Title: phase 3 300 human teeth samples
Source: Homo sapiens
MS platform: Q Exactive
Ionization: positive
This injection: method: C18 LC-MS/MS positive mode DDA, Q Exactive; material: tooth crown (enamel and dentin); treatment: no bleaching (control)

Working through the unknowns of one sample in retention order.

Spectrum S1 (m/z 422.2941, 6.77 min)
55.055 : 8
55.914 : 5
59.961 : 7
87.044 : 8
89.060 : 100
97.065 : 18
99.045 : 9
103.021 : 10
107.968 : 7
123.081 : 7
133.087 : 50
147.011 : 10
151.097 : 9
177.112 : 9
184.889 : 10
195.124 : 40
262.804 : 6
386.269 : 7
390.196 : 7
Tentative formulas, best first: C21H44NO5S+, score 0.60. If C21H44NO5S+: main product ions: 195.124 C8H19O5+, 151.097 C6H15O4+, 147.011 C5H7O3S+, 123.081 C8H11O+, 103.021 C4H7OS+, 99.045 C5H7O2+, 97.065 C6H9O+, 87.044 C4H7O2+, 55.055 C4H7+.

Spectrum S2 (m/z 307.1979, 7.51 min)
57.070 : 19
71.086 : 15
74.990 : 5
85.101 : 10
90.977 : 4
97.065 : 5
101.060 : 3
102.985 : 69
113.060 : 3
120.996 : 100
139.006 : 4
Small ions: 97.065 C6H9O+, 85.101 C6H13+, 71.086 C5H11+, 57.070 C4H9+.

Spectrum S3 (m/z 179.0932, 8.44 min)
56.014 : 4 (C2H2NO+)
68.050 : 4 (C4H6N+)
95.060 : 18 (C5H7N2+ (C3H4N2O lost))
96.056 : 6 (C4H6N3+ (C4H5NO lost))
97.040 : 7 (C4H5N2O+ (C4H6N2 lost))
110.071 : 7 (C5H8N3+ (C3H3NO lost))
111.092 : 3
120.056 : 5 (C6H6N3+ (C2H5NO lost))
122.072 : 3
124.087 : 3
136.087 : 10 (C7H10N3+ (HNCO lost))
137.083 : 100 (C6H9N4+ (C2H2O lost))
138.066 : 4 (C6H8N3O+ (C2H3N lost))
138.103 : 5
161.083 : 11 (C8H9N4+ (H2O lost))
162.103 : 4
179.093 : 21 (precursor)
Likely formula C8H10N4O ([M+H]+, ion C8H11N4O+).
Chance of each structure for C8H10N4O [M+H]+: N-[(Z)-1-pyrazin-2-ylethylideneamino]acetamide, CC(=O)NN=C(C)c1cnccn1, p=11%; something else, p=89%
